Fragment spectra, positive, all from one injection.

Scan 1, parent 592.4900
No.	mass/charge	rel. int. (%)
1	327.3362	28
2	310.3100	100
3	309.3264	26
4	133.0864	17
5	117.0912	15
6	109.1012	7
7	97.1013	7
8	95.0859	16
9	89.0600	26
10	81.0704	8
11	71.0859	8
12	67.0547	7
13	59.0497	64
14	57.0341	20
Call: By mass alone: 133.0864 C6H13O3+, 109.1012 C8H13+, 97.1013 C7H13+, 95.0859 C7H11+, 89.0600 C4H9O2+, 81.0704 C6H9+, 71.0859 C5H11+, 67.0547 C5H7+, 59.0497 C3H7O+, 57.0341 C3H5O+. Commonly read as 133.0864 (polyethylene glycol unit), 89.0600 (polyethylene glycol unit), though other structures fit. Retention time: 355 s.

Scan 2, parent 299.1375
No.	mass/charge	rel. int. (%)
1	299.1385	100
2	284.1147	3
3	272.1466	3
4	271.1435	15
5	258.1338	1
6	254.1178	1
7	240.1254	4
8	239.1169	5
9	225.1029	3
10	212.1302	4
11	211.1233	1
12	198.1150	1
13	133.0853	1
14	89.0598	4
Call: Ion C17H19N2O3+, likely [M+H]+ of C17H18N2O3; structure open. Retention time: 356 s.
Peak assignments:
- 211.1233 = C14H15N2+ (C3H4O3 lost)
- 212.1302 = C14H16N2+•
- 225.1029 = C14H13N2O+ (C3H6O2 lost)
- 239.1169 = C15H15N2O+ (C2H4O2 lost)
- 240.1254 = C15H16N2O+•
- 254.1178 = C16H16NO2+ (CH3NO lost)
- 271.1435 = C16H19N2O2+ (CO lost)
- 284.1147 = C16H16N2O3+•
- 299.1385 = C17H19N2O3+ (precursor)

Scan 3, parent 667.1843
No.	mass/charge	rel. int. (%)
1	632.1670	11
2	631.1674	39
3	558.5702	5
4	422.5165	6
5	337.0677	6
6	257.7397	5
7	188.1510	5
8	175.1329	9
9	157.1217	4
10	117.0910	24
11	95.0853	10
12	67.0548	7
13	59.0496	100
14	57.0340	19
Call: By mass alone: 95.0853 C7H11+, 67.0548 C5H7+, 59.0496 C3H7O+, 57.0340 C3H5O+. Retention time: 356 s.

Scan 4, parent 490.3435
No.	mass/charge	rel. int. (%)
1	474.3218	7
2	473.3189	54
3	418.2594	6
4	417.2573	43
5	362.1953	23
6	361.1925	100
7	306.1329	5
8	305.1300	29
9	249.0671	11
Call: Tentative composition C29H49NO3P+. Likely class: Benzene and substituted derivatives. A better scan would help confirm this. Retention time: 358 s.
Peak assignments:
- 249.0671 = C13H14O3P+
- 305.1300 = C17H22O3P+
- 361.1925 = C21H30O3P+
- 417.2573 = C25H38O3P+ (C4H11N lost)
- 473.3189 = C29H46O3P+ (NH3 lost)
Possible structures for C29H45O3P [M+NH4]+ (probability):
- 29% bis(2,4-ditert-butylphenyl) methyl phosphite, COP(Oc1ccc(C(C)(C)C)cc1C(C)(C)C)Oc1ccc(C(C)(C)C)cc1C(C)(C)C
- 8% CC(C)(C)c1ccc(OP(C)(=O)Oc2ccc(C(C)(C)C)cc2C(C)(C)C)c(C(C)(C)C)c1
- 63% something else

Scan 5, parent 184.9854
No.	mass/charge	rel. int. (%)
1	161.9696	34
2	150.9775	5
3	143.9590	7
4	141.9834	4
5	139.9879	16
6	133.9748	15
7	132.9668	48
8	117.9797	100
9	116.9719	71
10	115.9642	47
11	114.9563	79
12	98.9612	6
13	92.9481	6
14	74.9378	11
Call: Reads as inorganic or metal-containing ion. Retention time: 358 s.

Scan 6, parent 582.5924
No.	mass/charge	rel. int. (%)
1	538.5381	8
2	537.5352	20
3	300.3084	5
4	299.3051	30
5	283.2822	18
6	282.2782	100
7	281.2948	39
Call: Likely N-[2-(hexadecanoylamino)ethyl]octadecanamide, CCCCCCCCCCCCCCCCCC(=O)NCCNC(=O)CCCCCCCCCCCCCCC or a close isomer (C36H72N2O2, [M+NH4]+). Retention time: 359 s.
Peak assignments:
- 281.2948 = C18H37N2+
- 282.2782 = C18H36NO+
- 299.3051 = C18H39N2O+
- 537.5352 = C34H69N2O2+ (C2H7N lost)
Possible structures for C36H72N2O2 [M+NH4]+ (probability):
- 72% N-[2-(hexadecanoylamino)ethyl]octadecanamide, CCCCCCCCCCCCCCCCCC(=O)NCCNC(=O)CCCCCCCCCCCCCCC
- 28% something else

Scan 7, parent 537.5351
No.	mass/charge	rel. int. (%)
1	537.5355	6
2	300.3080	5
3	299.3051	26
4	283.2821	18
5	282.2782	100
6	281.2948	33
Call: [M+H]+ of C34H68N2O2; a weak lead is N-[2-(hexadecanoylamino)ethyl]hexadecanamide, CCCCCCCCCCCCCCCC(=O)NCCNC(=O)CCCCCCCCCCCCCCC or something close to it. Likely class: Fatty Acyls. Retention time: 362 s.
Peak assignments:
- 281.2948 = C18H37N2+
- 282.2782 = C18H36NO+
- 299.3051 = C18H39N2O+
- 537.5355 = C34H69N2O2+ (precursor)
Possible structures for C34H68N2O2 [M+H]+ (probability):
- 68% N-[2-(hexadecanoylamino)ethyl]hexadecanamide, CCCCCCCCCCCCCCCC(=O)NCCNC(=O)CCCCCCCCCCCCCCC
- 32% something else

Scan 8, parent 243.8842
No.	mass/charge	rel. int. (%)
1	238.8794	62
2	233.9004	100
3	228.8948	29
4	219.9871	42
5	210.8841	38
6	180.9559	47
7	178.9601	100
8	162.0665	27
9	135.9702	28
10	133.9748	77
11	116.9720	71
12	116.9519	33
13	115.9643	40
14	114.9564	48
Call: Reads as inorganic or metal-containing ion. Retention time: 367 s.

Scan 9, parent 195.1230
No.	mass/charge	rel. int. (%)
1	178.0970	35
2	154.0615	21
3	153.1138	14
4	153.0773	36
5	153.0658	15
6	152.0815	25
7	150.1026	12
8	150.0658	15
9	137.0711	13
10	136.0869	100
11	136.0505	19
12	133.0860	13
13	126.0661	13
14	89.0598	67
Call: Tentative composition C9H15N4O+. This ion alone may not settle the call. Retention time: 373 s.
Peak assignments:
- 126.0661 = C5H8N3O+ (C4H7N lost)
- 136.0505 = C6H6N3O+ (C3H9N lost)
- 136.0869 = C7H10N3+ (C2H5NO lost)
- 137.0711 = C7H9N2O+ (C2H6N2 lost)
- 150.0658 = C7H8N3O+ (C2H7N lost)
- 150.1026 = C8H12N3+ (CH3NO lost)
- 152.0815 = C7H10N3O+ (C2H5N lost)
- 153.0773 = C6H9N4O+ (C3H6 lost)
- 153.1138 = C7H13N4+ (C2H2O lost)
- 178.0970 = C9H12N3O+ (NH3 lost)

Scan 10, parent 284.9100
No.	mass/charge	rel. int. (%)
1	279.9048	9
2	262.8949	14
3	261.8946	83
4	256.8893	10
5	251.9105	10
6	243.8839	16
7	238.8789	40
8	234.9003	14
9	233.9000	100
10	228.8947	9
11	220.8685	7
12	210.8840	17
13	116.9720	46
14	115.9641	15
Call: Reads as inorganic or metal-containing ion. Retention time: 374 s.

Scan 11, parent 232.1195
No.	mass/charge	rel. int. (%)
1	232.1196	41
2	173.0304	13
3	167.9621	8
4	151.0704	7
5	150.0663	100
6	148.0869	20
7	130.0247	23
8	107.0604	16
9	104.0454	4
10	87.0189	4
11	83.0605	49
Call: Ion C11H14N5O+, likely [M+H]+ of C11H13N5O; structure open. Retention time: 378 s.
Peak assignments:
- 83.0605 = C4H7N2+
- 107.0604 = C6H7N2+
- 148.0869 = C8H10N3+ (C3H4N2O lost)
- 150.0663 = C7H8N3O+ (C4H6N2 lost)
- 232.1196 = C11H14N5O+ (precursor)

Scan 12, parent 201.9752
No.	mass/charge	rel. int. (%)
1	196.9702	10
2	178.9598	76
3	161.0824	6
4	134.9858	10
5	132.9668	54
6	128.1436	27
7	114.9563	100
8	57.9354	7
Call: Reads as inorganic or metal-containing ion. Retention time: 378 s.

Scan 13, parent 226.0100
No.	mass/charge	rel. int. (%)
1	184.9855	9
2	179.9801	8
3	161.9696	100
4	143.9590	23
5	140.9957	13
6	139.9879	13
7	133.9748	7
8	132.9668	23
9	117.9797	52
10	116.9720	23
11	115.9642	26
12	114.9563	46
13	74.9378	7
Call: Reads as inorganic or metal-containing ion. Retention time: 381 s.

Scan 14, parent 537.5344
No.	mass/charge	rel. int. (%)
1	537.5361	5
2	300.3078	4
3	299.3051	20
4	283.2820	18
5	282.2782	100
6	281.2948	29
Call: [M+H]+ of C34H68N2O2; a weak lead is N-[2-(hexadecanoylamino)ethyl]hexadecanamide, CCCCCCCCCCCCCCCC(=O)NCCNC(=O)CCCCCCCCCCCCCCC or something close to it. Likely class: Fatty Acyls. Retention time: 383 s.
Peak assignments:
- 281.2948 = C18H37N2+
- 282.2782 = C18H36NO+
- 299.3051 = C18H39N2O+
- 537.5361 = C34H69N2O2+ (precursor)
Possible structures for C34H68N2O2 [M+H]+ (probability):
- 68% N-[2-(hexadecanoylamino)ethyl]hexadecanamide, CCCCCCCCCCCCCCCC(=O)NCCNC(=O)CCCCCCCCCCCCCCC
- 32% something else

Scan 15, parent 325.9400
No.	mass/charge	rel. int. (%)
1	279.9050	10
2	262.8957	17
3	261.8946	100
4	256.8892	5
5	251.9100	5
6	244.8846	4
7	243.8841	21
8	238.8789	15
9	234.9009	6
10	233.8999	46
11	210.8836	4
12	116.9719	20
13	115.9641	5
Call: Reads as inorganic or metal-containing ion. Retention time: 388 s.

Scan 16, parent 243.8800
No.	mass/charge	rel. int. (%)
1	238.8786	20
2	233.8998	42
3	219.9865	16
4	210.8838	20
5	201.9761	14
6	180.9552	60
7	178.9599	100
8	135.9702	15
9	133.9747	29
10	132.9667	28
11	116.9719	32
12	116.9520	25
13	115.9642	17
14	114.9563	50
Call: Reads as inorganic or metal-containing ion. Retention time: 388 s.

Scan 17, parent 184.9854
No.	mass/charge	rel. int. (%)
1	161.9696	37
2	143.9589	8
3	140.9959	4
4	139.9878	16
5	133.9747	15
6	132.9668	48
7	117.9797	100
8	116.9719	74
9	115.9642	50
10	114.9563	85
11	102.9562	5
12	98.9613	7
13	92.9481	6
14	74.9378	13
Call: Reads as inorganic or metal-containing ion. Retention time: 390 s.

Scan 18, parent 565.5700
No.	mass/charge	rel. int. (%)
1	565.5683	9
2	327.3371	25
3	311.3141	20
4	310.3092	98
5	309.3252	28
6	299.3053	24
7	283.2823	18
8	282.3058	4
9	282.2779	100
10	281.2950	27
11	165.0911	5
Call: Likely N-[2-(hexadecanoylamino)ethyl]octadecanamide, CCCCCCCCCCCCCCCCCC(=O)NCCNC(=O)CCCCCCCCCCCCCCC or a close isomer (C36H72N2O2, [M+H]+). Likely class: Fatty Acyls. Retention time: 391 s.
Peak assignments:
- 165.0911 = C10H13O2+
- 281.2950 = C18H37N2+
- 282.2779 = C18H36NO+
- 299.3053 = C18H39N2O+
- 309.3252 = C20H41N2+
- 310.3092 = C20H40NO+
- 327.3371 = C20H43N2O+
- 565.5683 = C36H73N2O2+ (precursor)
Possible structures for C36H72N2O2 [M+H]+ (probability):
- 73% N-[2-(hexadecanoylamino)ethyl]octadecanamide, CCCCCCCCCCCCCCCCCC(=O)NCCNC(=O)CCCCCCCCCCCCCCC
- 27% something else

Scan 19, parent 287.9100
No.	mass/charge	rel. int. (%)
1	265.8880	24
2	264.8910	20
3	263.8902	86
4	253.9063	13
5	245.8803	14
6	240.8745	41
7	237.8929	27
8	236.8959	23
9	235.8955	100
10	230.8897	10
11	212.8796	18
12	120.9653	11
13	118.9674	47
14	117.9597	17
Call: Reads as inorganic or metal-containing ion. Retention time: 392 s.

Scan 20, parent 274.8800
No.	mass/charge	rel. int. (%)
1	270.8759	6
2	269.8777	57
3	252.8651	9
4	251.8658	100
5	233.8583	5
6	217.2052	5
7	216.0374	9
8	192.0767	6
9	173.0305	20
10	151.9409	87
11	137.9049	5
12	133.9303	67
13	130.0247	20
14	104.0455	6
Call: Reads as inorganic or metal-containing ion. Retention time: 394 s.

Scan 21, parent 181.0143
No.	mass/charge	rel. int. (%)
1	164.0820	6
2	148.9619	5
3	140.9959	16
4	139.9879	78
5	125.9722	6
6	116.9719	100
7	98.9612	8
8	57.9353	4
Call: Reads as inorganic or metal-containing ion. Retention time: 395 s.

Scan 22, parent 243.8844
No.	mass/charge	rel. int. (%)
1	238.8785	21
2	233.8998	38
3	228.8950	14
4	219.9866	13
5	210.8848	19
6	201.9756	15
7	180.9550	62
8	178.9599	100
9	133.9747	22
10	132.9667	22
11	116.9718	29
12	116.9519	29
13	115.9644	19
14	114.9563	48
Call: Reads as inorganic or metal-containing ion. Retention time: 399 s.

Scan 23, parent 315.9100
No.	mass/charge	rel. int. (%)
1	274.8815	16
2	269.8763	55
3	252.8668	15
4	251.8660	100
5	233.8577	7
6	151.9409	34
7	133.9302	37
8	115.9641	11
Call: Reads as inorganic or metal-containing ion. Retention time: 400 s.

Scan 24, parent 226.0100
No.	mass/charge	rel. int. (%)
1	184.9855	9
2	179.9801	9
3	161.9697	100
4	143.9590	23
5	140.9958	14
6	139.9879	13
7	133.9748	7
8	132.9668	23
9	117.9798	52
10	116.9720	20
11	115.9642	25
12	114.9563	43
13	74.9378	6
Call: Reads as inorganic or metal-containing ion. Retention time: 402 s.

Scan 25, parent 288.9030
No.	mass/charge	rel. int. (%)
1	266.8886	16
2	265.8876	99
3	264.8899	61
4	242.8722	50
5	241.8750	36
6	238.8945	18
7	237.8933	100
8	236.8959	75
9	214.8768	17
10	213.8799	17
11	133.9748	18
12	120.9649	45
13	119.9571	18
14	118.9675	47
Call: Reads as inorganic or metal-containing ion. Retention time: 403 s.

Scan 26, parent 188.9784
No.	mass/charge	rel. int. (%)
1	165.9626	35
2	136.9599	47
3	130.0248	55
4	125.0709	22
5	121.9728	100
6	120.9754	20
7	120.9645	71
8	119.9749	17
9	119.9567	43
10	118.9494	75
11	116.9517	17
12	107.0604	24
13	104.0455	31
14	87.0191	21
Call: Reads as inorganic or metal-containing ion. Retention time: 403 s.

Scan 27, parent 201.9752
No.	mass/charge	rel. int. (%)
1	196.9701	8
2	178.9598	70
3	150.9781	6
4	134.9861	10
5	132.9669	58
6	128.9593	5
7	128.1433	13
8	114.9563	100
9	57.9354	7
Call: Reads as inorganic or metal-containing ion. Retention time: 403 s.

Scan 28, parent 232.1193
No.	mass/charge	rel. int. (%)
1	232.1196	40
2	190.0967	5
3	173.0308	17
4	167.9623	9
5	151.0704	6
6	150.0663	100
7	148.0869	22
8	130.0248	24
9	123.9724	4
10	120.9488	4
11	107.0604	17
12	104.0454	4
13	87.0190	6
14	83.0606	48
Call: Ion C11H14N5O+, likely [M+H]+ of C11H13N5O; structure open. Retention time: 404 s.
Peak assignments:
- 83.0606 = C4H7N2+
- 107.0604 = C6H7N2+
- 148.0869 = C8H10N3+ (C3H4N2O lost)
- 150.0663 = C7H8N3O+ (C4H6N2 lost)
- 190.0967 = C10H12N3O+ (CH2N2 lost)
- 232.1196 = C11H14N5O+ (precursor)

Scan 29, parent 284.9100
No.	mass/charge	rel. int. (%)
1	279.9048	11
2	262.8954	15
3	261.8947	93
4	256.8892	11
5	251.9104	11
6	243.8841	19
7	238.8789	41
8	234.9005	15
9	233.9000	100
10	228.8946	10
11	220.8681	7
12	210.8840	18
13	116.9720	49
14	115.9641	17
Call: Reads as inorganic or metal-containing ion. Retention time: 406 s.

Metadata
Species: Mus musculus
MS platform: Q Exactive
Preparation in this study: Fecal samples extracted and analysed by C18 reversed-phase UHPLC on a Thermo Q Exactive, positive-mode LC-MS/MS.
Study design: Fecal metabolomics of mice subjected to sleep disruption compared with undisturbed controls. Mice on regular chow or high-fat diet were sampled before sleep disruption and 2 and 4 days after it began.
Run details: strain: C57BL/6N; method: C18 RP UHPLC, Q Exactive, positive mode; material: feces; time: day 2 of sleep disruption; treatment: sleep disruption; medium: regular chow diet; latitude and longitude as deposited: 42.06 N, 87.67 W
Project: ONR MouseStudy
MassIVE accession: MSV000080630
